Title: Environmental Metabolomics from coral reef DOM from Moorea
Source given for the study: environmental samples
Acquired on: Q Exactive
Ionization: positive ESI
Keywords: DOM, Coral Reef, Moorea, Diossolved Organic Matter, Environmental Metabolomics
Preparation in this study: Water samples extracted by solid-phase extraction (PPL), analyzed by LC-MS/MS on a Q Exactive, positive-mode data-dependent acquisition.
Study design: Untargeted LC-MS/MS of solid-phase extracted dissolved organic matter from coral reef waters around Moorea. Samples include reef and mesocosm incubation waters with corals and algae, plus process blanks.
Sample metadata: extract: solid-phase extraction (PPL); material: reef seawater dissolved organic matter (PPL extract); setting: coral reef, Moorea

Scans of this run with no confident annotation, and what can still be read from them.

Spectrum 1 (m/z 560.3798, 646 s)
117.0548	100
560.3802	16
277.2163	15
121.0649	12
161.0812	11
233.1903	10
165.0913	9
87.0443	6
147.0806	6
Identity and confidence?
Fragments with one fitting formula: 161.0812 C7H13O4+, 121.0649 C8H9O+, 117.0548 C5H9O3+, 87.0443 C4H7O2+.

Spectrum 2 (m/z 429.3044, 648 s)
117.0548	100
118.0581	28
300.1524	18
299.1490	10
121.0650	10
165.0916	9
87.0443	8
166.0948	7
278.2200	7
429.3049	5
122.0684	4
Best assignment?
Ion formula probably C23H42NO6+.

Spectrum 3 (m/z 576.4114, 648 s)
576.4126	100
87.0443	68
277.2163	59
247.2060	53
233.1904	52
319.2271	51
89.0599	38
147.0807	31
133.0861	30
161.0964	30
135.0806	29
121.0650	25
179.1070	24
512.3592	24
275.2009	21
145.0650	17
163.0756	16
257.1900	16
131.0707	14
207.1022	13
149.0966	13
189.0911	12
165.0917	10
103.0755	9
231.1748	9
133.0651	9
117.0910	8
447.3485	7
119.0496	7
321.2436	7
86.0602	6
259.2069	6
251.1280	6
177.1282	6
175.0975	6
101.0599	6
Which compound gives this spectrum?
Fragments with one fitting formula: 165.0917 C10H13O2+, 149.0966 C10H13O+, 135.0806 C9H11O+, 133.0861 C6H13O3+, 131.0707 C6H11O3+, 121.0650 C8H9O+, 117.0910 C6H13O2+, 103.0755 C5H11O2+, 101.0599 C5H9O2+, 89.0599 C4H9O2+, 87.0443 C4H7O2+, 86.0602 C4H8NO+.

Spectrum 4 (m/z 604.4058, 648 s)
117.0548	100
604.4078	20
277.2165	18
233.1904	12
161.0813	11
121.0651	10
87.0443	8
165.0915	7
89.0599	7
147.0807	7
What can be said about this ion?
Fragments with one fitting formula: 165.0915 C10H13O2+, 161.0813 C7H13O4+, 121.0651 C8H9O+, 117.0548 C5H9O3+, 89.0599 C4H9O2+, 87.0443 C4H7O2+.

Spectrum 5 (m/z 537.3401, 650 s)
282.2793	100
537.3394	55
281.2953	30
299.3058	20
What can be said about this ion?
Not annotated.

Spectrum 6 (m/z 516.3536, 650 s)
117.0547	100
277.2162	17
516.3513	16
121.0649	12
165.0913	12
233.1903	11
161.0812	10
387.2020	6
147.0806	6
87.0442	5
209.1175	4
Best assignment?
Fragments with one fitting formula: 161.0812 C7H13O4+, 121.0649 C8H9O+, 117.0547 C5H9O3+.

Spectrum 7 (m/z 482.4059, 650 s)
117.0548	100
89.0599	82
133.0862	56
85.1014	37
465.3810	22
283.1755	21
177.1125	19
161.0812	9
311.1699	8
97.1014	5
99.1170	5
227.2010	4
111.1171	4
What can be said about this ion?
Fragments with one fitting formula: 161.0812 C7H13O4+, 133.0862 C6H13O3+, 117.0548 C5H9O3+, 97.1014 C7H13+, 89.0599 C4H9O2+, 85.1014 C6H13+.

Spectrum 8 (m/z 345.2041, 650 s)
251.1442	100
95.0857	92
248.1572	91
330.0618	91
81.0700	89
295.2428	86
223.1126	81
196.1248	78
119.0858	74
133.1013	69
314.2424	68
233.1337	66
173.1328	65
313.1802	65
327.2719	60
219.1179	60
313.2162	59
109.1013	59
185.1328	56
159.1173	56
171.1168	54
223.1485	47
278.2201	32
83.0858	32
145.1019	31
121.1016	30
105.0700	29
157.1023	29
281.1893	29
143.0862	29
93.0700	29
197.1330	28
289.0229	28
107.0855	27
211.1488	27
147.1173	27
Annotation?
Fragments with one fitting formula: 173.1328 C13H17+, 171.1168 C13H15+, 159.1173 C12H15+, 147.1173 C11H15+, 145.1019 C11H13+, 143.0862 C11H11+, 133.1013 C10H13+, 121.1016 C9H13+, 119.0858 C9H11+, 109.1013 C8H13+, 107.0855 C8H11+, 105.0700 C8H9+, 95.0857 C7H11+, 93.0700 C7H9+, 83.0858 C6H11+, 81.0700 C6H9+.

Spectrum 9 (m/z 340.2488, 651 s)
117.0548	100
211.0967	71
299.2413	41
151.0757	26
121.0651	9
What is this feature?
Fragments with one fitting formula: 121.0651 C8H9O+, 117.0548 C5H9O3+.

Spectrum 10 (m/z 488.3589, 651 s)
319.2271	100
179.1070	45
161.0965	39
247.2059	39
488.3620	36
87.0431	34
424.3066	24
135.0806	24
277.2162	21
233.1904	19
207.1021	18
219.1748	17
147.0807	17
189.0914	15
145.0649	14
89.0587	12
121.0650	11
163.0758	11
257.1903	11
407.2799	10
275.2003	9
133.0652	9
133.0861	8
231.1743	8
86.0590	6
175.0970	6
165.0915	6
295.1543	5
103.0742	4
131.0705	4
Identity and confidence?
Fragments with one fitting formula: 165.0915 C10H13O2+, 135.0806 C9H11O+, 133.0861 C6H13O3+, 121.0650 C8H9O+.

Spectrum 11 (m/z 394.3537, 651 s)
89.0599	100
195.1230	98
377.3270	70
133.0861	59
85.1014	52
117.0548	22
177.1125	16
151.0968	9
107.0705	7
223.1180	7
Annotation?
Fragments with one fitting formula: 151.0968 C6H15O4+, 133.0861 C6H13O3+, 117.0548 C5H9O3+, 107.0705 C4H11O3+, 89.0599 C4H9O2+, 85.1014 C6H13+.

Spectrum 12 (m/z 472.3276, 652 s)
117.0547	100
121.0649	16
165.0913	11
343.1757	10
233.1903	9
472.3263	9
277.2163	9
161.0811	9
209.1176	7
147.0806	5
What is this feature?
Fragments with one fitting formula: 161.0811 C7H13O4+, 121.0649 C8H9O+, 117.0547 C5H9O3+.

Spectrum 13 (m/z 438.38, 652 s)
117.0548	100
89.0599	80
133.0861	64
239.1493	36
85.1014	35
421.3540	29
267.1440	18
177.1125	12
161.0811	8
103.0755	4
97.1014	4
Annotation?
Fragments with one fitting formula: 161.0811 C7H13O4+, 133.0861 C6H13O3+, 117.0548 C5H9O3+, 89.0599 C4H9O2+, 85.1014 C6H13+.

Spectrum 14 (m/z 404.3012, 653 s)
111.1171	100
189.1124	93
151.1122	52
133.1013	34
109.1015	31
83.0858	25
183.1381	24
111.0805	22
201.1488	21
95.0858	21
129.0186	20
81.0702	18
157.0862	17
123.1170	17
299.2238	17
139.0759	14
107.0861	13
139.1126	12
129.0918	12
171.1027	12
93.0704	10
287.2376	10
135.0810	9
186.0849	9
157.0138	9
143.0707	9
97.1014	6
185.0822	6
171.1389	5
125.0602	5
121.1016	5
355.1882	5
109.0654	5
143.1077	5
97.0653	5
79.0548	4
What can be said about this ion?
Fragments with one fitting formula: 171.1389 C10H19O2+, 157.0862 C8H13O3+, 157.0138 C6H5O5+, 151.1122 C10H15O+, 143.0707 C7H11O3+, 139.1126 C9H15O+, 139.0759 C8H11O2+, 135.0810 C9H11O+, 133.1013 C10H13+, 129.0918 C7H13O2+, 129.0186 C5H5O4+, 125.0602 C7H9O2+, 123.1170 C9H15+, 121.1016 C9H13+, 111.1171 C8H15+, 111.0805 C7H11O+, 109.1015 C8H13+, 107.0861 C8H11+, 97.1014 C7H13+, 95.0858 C7H11+, 93.0704 C7H9+, 83.0858 C6H11+, 81.0702 C6H9+.

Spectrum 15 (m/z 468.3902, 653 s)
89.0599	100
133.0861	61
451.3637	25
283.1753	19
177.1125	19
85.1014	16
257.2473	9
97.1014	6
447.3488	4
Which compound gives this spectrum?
Fragments with one fitting formula: 133.0861 C6H13O3+, 97.1014 C7H13+, 89.0599 C4H9O2+, 85.1014 C6H13+.

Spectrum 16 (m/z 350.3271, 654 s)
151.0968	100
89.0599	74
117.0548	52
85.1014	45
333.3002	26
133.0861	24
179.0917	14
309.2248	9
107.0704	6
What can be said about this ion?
Fragments with one fitting formula: 151.0968 C6H15O4+, 133.0861 C6H13O3+, 117.0548 C5H9O3+, 107.0704 C4H11O3+, 89.0599 C4H9O2+, 85.1014 C6H13+.
